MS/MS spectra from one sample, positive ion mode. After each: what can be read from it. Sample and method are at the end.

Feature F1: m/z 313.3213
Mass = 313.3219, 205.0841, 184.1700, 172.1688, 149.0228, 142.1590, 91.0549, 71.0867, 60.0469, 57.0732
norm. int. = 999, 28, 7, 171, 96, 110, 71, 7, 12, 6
Ion C19H41N2O+, likely [M+H]+ of C19H40N2O; structure open. Confidence 0.89. Observed at 1.0 min.
Fragment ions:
  91.0549: C7H7+
  142.1590: C9H20N+
  172.1688: C10H22NO+
  184.1700: C11H22NO+
  313.3219: C19H41N2O+ (precursor)

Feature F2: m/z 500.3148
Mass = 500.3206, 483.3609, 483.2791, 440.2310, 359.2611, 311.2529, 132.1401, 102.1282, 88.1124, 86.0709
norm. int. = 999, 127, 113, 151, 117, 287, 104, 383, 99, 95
Low-mass fragments fit 102.1282 C6H16N+, 88.1124 C5H14N+, 86.0709 C3H8N3+. Observed at 1.0 min.

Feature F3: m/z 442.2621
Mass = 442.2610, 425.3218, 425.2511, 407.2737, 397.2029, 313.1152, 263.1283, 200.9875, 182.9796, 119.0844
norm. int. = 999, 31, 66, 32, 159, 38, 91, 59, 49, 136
Ion formula probably C27H32N5O+. Confidence 0.52. Observed at 1.0 min.
Fragment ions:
  119.0844: C9H11+
  263.1283: C16H15N4+
  397.2029: C25H25N4O+
  442.2610: C27H32N5O+ (precursor)

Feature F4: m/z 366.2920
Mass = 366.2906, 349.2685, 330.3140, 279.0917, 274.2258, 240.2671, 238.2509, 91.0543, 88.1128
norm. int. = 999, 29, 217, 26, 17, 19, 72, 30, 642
Neutral losses: HCl to 330.3140. Low-mass fragments fit 88.1128 C5H14N+. Observed at 1.0 min.

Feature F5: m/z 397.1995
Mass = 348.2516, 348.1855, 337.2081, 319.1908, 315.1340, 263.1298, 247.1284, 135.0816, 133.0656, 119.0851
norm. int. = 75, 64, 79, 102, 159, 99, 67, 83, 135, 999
Ion formula probably C24H29O5+. A better scan would help confirm this. Confidence 0.76. Observed at 0.9 min.
Fragment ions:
  119.0851: C9H11+
  133.0656: C9H9O+
Ranked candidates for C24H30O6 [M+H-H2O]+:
  Dimethyldibenzylidene sorbitol, Cc1ccc(C2OC3COC(c4ccc(C)c(C)c4)OC3C(C(O)CO)O2)cc1C, p=0.15
  Cc1ccc(C)c(C2OC3COC(c4cc(C)ccc4C)OC3C(C(O)CO)O2)c1, p=0.05
  none of these, p=0.80

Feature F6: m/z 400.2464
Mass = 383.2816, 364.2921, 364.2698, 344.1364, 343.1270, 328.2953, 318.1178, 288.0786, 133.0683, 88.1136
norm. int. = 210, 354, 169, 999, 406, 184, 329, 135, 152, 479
Neutral losses: HCl to 364.2698. Observed at 0.9 min.

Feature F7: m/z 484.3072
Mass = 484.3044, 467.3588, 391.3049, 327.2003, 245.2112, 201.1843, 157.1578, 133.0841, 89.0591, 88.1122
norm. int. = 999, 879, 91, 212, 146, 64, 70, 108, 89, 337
Low-mass fragments fit 89.0591 C4H9O2+, 88.1122 C5H14N+. Observed at 1.0 min.

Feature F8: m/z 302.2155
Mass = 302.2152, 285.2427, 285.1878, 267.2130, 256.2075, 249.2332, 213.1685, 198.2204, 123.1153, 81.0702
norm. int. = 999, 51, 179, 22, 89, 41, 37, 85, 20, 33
Ion formula probably C16H32NO2S+. Confidence 0.67. Observed at 1.0 min.
Fragment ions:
  81.0702: C6H9+
  198.2204: C13H28N+
  256.2075: C15H30NS+
  285.1878: C16H29O2S+
  302.2152: C16H32NO2S+ (precursor)

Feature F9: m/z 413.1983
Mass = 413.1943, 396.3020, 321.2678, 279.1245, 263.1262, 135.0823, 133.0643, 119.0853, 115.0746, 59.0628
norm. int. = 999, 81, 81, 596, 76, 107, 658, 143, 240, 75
Low-mass fragments fit 119.0853 C9H11+. Observed at 0.9 min.

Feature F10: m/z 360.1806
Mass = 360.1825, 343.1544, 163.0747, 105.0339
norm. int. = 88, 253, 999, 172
[M+NH4]+ of C20H22O5; a weak lead is Di(propylene glycol) dibenzoate, CC(COCC(C)OC(=O)c1ccccc1)OC(=O)c1ccccc1 or something close to it. Confidence 0.58. Observed at 0.9 min.
Fragment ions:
  105.0339: C7H5O+
  163.0747: C10H11O2+
  343.1544: C20H23O5+
  360.1825: C20H26NO5+ (precursor)
Ranked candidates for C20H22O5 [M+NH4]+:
  Di(propylene glycol) dibenzoate, CC(COCC(C)OC(=O)c1ccccc1)OC(=O)c1ccccc1, p=0.40
  3-(3-benzoyloxypropoxy)propyl benzoate, O=C(OCCCOCCCOC(=O)c1ccccc1)c1ccccc1, p=0.08
  2-(2-benzoyloxypropoxy)propyl benzoate, CC(COC(=O)c1ccccc1)OCC(C)OC(=O)c1ccccc1, p=0.04
  2-(1-benzoyloxypropan-2-yloxy)propyl benzoate, CC(COC(=O)c1ccccc1)OC(C)COC(=O)c1ccccc1, p=0.03
  none of these, p=0.45

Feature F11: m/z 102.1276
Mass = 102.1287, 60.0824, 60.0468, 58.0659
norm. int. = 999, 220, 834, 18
Ion formula probably C6H16N+. Observed at 1.1 min.

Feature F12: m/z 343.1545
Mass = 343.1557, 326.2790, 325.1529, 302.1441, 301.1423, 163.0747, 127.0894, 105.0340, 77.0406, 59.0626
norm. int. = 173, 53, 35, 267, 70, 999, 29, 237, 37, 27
Formula candidates: C20H23O5+ 0.70. Assuming C20H23O5+: fragment formulas: 301.1423 C18H21O4+, 163.0747 C10H11O2+, 105.0340 C7H5O+. Observed at 1.0 min.

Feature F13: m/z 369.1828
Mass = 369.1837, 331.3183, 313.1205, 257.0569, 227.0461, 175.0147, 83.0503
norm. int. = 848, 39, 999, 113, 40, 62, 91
Formula candidates: C19H30O5P+ 0.54; C24H26NaO2+ 0.09. The first would be C19H29O5P as [M+H]+. Assuming C19H30O5P+: peaks explained: 313.1205 C15H22O5P+, 257.0569 C11H14O5P+, 227.0461 C10H12O4P+, 175.0147 C6H8O4P+. Neutral losses: C4H8 to 313.1205. Observed at 0.9 min.

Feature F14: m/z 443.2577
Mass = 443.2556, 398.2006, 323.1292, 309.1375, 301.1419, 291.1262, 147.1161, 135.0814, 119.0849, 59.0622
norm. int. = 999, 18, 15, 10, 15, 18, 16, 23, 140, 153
Low-mass fragments fit 147.1161 C11H15+, 119.0849 C9H11+. Observed at 0.9 min.

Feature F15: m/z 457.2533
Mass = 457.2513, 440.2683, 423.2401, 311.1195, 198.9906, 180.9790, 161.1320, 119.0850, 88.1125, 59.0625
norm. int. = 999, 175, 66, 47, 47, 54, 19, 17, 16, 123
Low-mass fragments fit 161.1320 C12H17+, 119.0850 C9H11+, 88.1125 C5H14N+. Observed at 0.9 min.

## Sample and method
Sample origin: Homo sapiens
Sample: method: positive mode QTOF lipidomics; genotype: non-targeting shRNA control; material: cultured hepatoma cells; strain: HuH-7 Lok; medium: delipidated serum DMEM; treatment: oleic acid 200 uM; time: 24 h
Dataset: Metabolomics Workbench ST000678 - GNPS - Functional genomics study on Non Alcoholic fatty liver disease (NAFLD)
